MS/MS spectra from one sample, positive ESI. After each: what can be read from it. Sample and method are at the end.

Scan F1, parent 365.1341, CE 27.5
# intense (50-100%)
305.1129 [C15H17N2O5+ (loss of C2H4O2)],365.1337 [C17H21N2O7+ precursor]
# moderate (15-50%)
203.0822 [C11H11N2O2+],245.0922 [C13H13N2O3+],263.1025 [C13H15N2O4+],287.1021 [C15H15N2O4+ (loss of C2H6O3)],323.1231,333.1075 [C16H17N2O6+ (loss of CH4O)]
# faint (0-15%)
148.0755 [C9H10NO+],166.0495 [C8H8NO3+],175.0876 [C10H11N2O+],176.0706 [C10H10NO2+],199.0870 [C12H11N2O+],200.0704 [C12H10NO2+],213.1020 [C13H13N2O+],217.0978 [C12H13N2O2+],227.0814 [C13H11N2O2+],241.0975 [C14H13N2O2+],242.0807 [C14H12NO3+],259.1071 [C14H15N2O3+],269.0916 [C15H13N2O3+ (loss of C2H8O4)],291.0968
-> C17H21N2O7+; most likely C17H20N2O7 as [M+H]+. No structure assigned. (p = 0.86).

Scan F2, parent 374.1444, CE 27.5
# intense (50-100%)
91.0548 [C7H7+]
# moderate (15-50%)
85.0291 [C4H5O2+],87.0083 [C3H3O3+],105.0187 [C3H5O4+],127.0392 [C6H7O3+],145.0496 [C6H9O4+]
# faint (0-15%)
53.0395,55.0188 [C3H3O+],57.0343,61.0293,69.0343 [C4H5O+],71.0501,73.0292,81.0342 [C5H5O+],97.0289 [C5H5O2+],99.0446 [C5H7O2+],109.0288 [C6H5O2+],137.0603,151.0392 [C8H7O3+],159.0293 [C6H7O5+],189.0396,231.0504 [C9H11O7+]
-> Tentatively O=C(O)CC(=O)OCC1OC(OCc2ccccc2)C(O)C(O)C1O or a related isomer (C16H20O9, [M+NH4]+). (p = 0.55).
Chance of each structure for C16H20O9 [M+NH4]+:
  O=C(O)CC(=O)OCC1OC(OCc2ccccc2)C(O)C(O)C1O: 55%
  not listed: 45%

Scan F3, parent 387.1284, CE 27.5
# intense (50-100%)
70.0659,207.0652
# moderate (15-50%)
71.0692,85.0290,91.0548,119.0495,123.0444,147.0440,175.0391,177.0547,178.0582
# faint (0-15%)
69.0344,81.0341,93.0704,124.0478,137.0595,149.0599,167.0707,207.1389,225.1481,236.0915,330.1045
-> Neutral losses: C6H12O6 to 207.0652. Low-mass fragments fit 167.0707 C9H11O3+, 123.0444 C7H7O2+, 93.0704 C7H9+, 91.0548 C7H7+. Possible markers: 91.0548 (benzyl or tropylium).

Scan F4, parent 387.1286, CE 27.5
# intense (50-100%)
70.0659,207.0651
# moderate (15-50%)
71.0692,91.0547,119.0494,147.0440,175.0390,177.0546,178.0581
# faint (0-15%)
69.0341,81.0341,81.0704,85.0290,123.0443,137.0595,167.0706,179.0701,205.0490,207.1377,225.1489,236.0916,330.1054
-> Neutral losses: C6H12O6 to 207.0651. Low-mass fragments fit 167.0706 C9H11O3+, 123.0443 C7H7O2+, 91.0547 C7H7+. Possible markers: 91.0547 (benzyl or tropylium).

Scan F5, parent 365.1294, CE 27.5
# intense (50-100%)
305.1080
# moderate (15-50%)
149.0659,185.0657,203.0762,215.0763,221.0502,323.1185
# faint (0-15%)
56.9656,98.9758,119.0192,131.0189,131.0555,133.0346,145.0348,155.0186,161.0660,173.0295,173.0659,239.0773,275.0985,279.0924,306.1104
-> Neutral losses: C2H2O to 323.1185, C2H4O2 to 305.1080, C6H10O5 to 203.0762, C6H12O6 to 185.0657.

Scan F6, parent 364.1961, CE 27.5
# intense (50-100%)
121.1015 [C9H13+]
# moderate (15-50%)
81.0705 [C6H9+],93.0703 [C7H9+],95.0860 [C7H11+],107.0859 [C8H11+],123.1171 [C9H15+],139.1118 [C9H15O+],167.1067 [C10H15O2+]
# faint (0-15%)
67.0551 [C5H7+],69.0343 [C4H5O+],79.0551 [C6H7+],81.0340 [C5H5O+],85.0289 [C4H5O2+],91.0550 [C7H7+],105.0704 [C8H9+],109.0290 [C6H5O2+],125.0599 [C7H9O2+],143.0493 [C10H7O+],149.0961 [C10H13O+],175.0750 [C11H11O2+],202.1083 [C9H16NO4+],203.0706
-> Tentatively CC(=CCO)CCC=C(C)C(=O)OC1OC(CO)C(O)C(O)C1O or a related isomer (C16H26O8, [M+NH4]+). Likely class: Prenol lipids. (p = 0.56).

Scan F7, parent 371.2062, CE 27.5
# intense (50-100%)
69.0342 [C4H5O+],79.0549 [C6H7+],81.0706 [C6H9+],93.0704 [C7H9+],107.0860 [C8H11+],123.0441 [C7H7O2+],151.0389 [C8H7O3+],191.1434 [C13H19O+],209.1535 [C13H21O2+]
# moderate (15-50%)
67.0551 [C5H7+],85.0292 [C4H5O2+],95.0862 [C7H11+],105.0703 [C8H9+],109.0651 [C7H9O+],119.0493 [C8H7O+],121.1014 [C9H13+],133.1010 [C10H13+],147.0438 [C9H7O2+],167.0706 [C9H11O3+],207.0638,219.1010,328.1299
-> C19H31O7+; most likely C19H30O7 as [M+H]+. No structure assigned. (p = 0.83).

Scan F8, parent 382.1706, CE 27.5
# intense (50-100%)
85.0290 [C4H5O2+],90.0555 [C3H8NO2+],146.0601 [C9H8NO+],202.1072 [C9H16NO4+],204.0652 [C11H10NO3+],221.0918
# moderate (15-50%)
69.0343 [C4H5O+],72.0451 [C3H6NO+],81.0340 [C5H5O+],97.0289 [C5H5O2+],109.0288 [C6H5O2+],116.0344 [C4H6NO3+],124.0758 [C7H10NO+],127.0390 [C6H7O3+],130.0652 [C9H8N+],158.0601 [C10H8NO+],162.0550 [C9H8NO2+],175.0869,184.0967 [C9H14NO3+],220.1176 [C9H18NO5+],328.1379,364.1611 [C15H26NO9+ (loss of H2O)]
-> C15H28NO10+; most likely C15H27NO10 as [M+H]+. No structure assigned. (p = 0.85).

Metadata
Organism listed for the study: Carya illinoinensis
MS platform: Q Exactive
Dataset: Reference metabolome of Carya illinoinensis, several tissues, redundant spectra removed
